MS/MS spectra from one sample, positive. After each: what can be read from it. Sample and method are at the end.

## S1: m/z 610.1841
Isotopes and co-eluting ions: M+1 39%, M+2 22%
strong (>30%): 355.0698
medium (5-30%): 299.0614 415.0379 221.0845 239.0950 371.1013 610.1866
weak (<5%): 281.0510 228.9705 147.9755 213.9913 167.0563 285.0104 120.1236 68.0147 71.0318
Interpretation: Likely siloxane background ion. Confidence 0.95. It comes off at 3.7 min. Energy setting: 23.

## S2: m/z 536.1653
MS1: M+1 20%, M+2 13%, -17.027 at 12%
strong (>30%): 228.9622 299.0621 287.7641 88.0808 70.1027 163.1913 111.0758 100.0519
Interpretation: Likely siloxane background ion. This scan alone may not settle the call. Confidence 0.93. It comes off at 3.7 min. Energy setting: 23.

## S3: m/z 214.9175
strong (>30%): 214.9178 [C5HClNaO4S+ precursor] 186.9230 [C4HClNaO3S+]
medium (5-30%): 84.9599 148.8617
Interpretation: Best ion formula, uncertain: C5HClNaO4S+. This scan alone may not settle the call. Confidence 0.83. It comes off at 3.7 min. Energy setting: 23.

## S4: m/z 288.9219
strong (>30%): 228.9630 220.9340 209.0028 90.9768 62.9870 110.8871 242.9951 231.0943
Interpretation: Likely inorganic or metal-containing ion. Confidence 0.65. It comes off at 3.7 min. Energy setting: 23.

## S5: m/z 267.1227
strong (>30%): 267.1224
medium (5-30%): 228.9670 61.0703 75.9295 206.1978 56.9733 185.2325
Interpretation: The ion is C14H19O5+. This scan alone may not settle the call. It comes off at 3.8 min. Energy setting: 23.

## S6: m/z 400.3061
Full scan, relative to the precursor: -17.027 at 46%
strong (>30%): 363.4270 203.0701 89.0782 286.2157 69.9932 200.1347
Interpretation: Best ion formula, uncertain: C22H42NO5+. This scan alone may not settle the call. It comes off at 3.8 min. Energy setting: 23.

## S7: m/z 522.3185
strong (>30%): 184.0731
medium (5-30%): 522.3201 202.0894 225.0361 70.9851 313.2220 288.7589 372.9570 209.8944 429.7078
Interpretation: Best ion formula, uncertain: C25H49NO8P+. It comes off at 3.8 min. Energy setting: 23.

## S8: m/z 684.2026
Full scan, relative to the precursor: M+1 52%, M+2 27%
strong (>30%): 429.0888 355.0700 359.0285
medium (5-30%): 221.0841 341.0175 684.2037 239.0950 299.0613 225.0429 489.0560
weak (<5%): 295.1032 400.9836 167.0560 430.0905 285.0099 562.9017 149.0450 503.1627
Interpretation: Likely siloxane background ion. Confidence 0.95. It comes off at 3.8 min. Energy setting: 23.

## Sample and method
Species: Homo sapiens
MS platform: Thermo Orbitrap Exploris 240
Study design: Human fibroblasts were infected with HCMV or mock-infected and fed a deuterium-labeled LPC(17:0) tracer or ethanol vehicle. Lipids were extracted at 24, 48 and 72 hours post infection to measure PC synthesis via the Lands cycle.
Sample metadata: time: 72 hours post infection; strain: HFF-hTERT fibroblasts; material: cultured fibroblast cells; treatment: HCMV infection (TB40/E-GFP)
Title: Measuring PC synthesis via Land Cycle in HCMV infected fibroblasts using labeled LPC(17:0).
